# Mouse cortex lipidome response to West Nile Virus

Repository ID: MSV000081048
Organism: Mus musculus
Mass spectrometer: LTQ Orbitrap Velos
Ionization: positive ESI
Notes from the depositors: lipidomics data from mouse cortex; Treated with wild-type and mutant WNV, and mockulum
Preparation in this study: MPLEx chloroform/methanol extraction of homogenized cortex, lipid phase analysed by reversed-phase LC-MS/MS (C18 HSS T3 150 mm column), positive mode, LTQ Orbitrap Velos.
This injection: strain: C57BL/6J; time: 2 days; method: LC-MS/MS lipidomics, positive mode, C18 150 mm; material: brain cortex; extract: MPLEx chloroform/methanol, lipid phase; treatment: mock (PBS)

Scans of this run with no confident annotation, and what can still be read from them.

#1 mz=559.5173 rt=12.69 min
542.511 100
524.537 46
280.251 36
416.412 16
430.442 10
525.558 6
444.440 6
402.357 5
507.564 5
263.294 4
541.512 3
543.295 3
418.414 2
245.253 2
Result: Best ion formula, uncertain: C36H67N2O2+. A better scan would help confirm this. Some main peaks are unassigned, so the spectrum may be mixed.

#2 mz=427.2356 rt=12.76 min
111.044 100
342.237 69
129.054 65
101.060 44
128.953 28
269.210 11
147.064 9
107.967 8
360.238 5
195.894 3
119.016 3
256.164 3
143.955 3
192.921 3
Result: Small ions: 111.044 C6H7O2+, 101.060 C5H9O2+. Tentative formulas, best first: C20H35N4O4S+ (score 0.18, explains 78%). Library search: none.

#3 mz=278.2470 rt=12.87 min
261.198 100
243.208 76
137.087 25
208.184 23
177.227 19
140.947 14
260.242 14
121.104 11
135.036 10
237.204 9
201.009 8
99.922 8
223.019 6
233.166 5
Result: The ion is C18H32NO+. A better scan would help confirm this. Some main peaks are unassigned, so the spectrum may be mixed.

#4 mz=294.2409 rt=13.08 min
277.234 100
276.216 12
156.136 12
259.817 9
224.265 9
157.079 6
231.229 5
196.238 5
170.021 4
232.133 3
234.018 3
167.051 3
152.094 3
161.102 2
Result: Best ion formula, uncertain: C18H32NO2+. Some main peaks are unassigned, so the spectrum may be mixed.

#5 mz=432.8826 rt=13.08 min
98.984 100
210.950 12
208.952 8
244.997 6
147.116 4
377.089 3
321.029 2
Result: Reads as inorganic or metal-containing ion.

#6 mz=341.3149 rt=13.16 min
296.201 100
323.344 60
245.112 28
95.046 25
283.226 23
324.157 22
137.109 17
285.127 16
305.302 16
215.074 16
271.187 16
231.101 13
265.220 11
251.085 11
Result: Best ion formula, uncertain: C20H41N2O2+. A better scan would help confirm this. Some main peaks are unassigned, so the spectrum may be mixed.

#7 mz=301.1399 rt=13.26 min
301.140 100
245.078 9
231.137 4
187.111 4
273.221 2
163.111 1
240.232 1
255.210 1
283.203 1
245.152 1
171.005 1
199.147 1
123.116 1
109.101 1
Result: Losses from the precursor: C4H8 to 245.078. [M+Na]+ of C16H22O4; a weak lead is Dibutyl phthalate, CCCCOC(=O)c1ccccc1C(=O)OCCCC or something close to it. Likely class: Benzene and substituted derivatives.
Chance of each structure for C16H22O4 [M+Na]+: Dibutyl phthalate, CCCCOC(=O)c1ccccc1C(=O)OCCCC, p=60%; Diisobutyl phthalate, CC(C)COC(=O)c1ccccc1C(=O)OCC(C)C, p=28%; other, p=12%

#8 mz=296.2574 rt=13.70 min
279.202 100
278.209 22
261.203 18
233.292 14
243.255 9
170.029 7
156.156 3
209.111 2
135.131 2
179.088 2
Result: Best ion formula, uncertain: C18H34NO2+. A better scan would help confirm this. Some main peaks are unassigned, so the spectrum may be mixed.

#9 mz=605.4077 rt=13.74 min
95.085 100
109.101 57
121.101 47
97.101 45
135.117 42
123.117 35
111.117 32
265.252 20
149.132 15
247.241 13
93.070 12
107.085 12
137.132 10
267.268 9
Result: Small ions: 121.101 C9H13+, 109.101 C8H13+, 95.085 C7H11+. No formula scored well. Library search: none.

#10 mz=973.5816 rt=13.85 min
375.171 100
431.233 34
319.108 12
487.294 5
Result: Best ion formula, uncertain: C58H87O8P2+.
Chance of each structure for C29H43O4P [2M+H]+: CC(C)(C)c1cc2c(c(C(C)(C)C)c1)OP(=O)(O)Oc1c(cc(C(C)(C)C)cc1C(C)(C)C)C2, p=30%; other, p=70%

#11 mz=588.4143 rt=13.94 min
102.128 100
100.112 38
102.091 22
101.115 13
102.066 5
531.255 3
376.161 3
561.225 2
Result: Small ions: 102.128 C6H16N+, 102.091 C5H12NO+, 100.112 C6H14N+. No formula scored well. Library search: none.

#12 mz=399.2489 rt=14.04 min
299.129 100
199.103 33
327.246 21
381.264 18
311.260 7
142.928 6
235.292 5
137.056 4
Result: The ion is C18H40O7P+. A better scan would help confirm this. Some main peaks are unassigned, so the spectrum may be mixed.

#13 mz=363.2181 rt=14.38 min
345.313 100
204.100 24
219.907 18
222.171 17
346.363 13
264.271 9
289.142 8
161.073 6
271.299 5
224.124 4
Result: Best ion formula, uncertain: C21H32ClN2O+. Some main peaks are unassigned, so the spectrum may be mixed.

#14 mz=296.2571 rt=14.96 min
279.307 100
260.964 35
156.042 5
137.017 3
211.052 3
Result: The ion is C18H34NO2+. Some main peaks are unassigned, so the spectrum may be mixed.

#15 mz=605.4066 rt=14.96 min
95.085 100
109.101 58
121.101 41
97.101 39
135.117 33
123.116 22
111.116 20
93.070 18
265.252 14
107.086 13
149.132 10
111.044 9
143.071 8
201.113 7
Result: Small ions: 121.101 C9H13+, 109.101 C8H13+, 95.085 C7H11+. Tentative formulas, best first: C32H61O8S+ (score 0.63, explains 94%). If right, neutral C32H60O8S, [M+H]+. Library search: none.

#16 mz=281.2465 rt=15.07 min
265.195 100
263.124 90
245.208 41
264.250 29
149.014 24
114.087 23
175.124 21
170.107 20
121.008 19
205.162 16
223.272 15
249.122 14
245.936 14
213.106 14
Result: The ion is C18H33O2+. A better scan would help confirm this. Some main peaks are unassigned, so the spectrum may be mixed.

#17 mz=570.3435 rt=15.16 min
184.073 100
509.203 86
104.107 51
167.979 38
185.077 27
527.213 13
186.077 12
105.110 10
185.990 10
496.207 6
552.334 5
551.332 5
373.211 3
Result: Best ion formula, uncertain: C30H51NO7P+. The selected precursor is its M+2 isotope peak.

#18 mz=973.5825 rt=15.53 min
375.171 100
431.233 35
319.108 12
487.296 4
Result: Best ion formula, uncertain: C58H87O8P2+.
Chance of each structure for C29H43O4P [2M+H]+: CC(C)(C)c1cc2c(c(C(C)(C)C)c1)OP(=O)(O)Oc1c(cc(C(C)(C)C)cc1C(C)(C)C)C2, p=30%; other, p=70%

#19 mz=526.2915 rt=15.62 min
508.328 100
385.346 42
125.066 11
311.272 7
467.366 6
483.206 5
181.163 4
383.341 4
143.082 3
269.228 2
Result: The ion is C27H45NO7P+. A better scan would help confirm this.

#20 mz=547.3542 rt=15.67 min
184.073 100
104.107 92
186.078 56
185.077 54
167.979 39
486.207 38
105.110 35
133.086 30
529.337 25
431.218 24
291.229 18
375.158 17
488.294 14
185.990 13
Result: Small ions: 133.086 C6H13O3+, 104.107 C5H14NO+. No formula scored well. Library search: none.

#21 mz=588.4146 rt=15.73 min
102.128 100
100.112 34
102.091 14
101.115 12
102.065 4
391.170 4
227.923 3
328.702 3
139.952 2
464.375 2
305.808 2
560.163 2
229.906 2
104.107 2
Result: Small ions: 102.128 C6H16N+, 102.091 C5H12NO+, 100.112 C6H14N+. No formula scored well. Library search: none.

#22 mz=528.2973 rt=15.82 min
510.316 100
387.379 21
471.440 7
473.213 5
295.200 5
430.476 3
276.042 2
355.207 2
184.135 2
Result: Best ion formula, uncertain: C27H45NO7P+. The selected precursor is its M+2 isotope peak.

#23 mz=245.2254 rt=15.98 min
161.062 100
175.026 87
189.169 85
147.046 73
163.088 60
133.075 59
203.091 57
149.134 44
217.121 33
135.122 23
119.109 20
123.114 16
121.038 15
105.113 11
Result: The ion is C18H29+. A better scan would help confirm this. Some main peaks are unassigned, so the spectrum may be mixed.

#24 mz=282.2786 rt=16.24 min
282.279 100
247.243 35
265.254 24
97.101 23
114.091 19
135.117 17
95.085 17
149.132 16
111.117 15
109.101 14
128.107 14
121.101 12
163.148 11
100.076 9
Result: Losses from the precursor: NH3 to 265.254, H2O + NH3 to 247.243. Tentatively the lipid FA 18:1 amide (C18H35NO, [M+H]+).

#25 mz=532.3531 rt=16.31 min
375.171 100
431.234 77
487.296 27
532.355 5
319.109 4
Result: Losses from the precursor: C2H7N to 487.296. Tentative formulas, best first: C31H51NO4P+ (score 0.32, explains 100%). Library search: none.

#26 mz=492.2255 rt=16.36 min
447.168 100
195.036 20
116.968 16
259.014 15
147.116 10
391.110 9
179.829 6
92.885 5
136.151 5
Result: Losses from the precursor: C2H7N to 447.168. Small ions: 147.116 C11H15+. No formula scored well. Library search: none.

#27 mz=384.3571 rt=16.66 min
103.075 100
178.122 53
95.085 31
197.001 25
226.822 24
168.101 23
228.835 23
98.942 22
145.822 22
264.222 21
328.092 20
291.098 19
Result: Best ion formula, uncertain: C22H46N3O2+. A better scan would help confirm this.

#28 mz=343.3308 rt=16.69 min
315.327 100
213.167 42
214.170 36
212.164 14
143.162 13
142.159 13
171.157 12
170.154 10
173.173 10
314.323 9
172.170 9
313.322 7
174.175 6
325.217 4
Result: Best ion formula, uncertain: C20H43N2O2+. A better scan would help confirm this.

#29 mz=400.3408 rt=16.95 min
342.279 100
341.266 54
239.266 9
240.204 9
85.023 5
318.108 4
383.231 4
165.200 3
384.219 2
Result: The ion is C23H46NO4+.
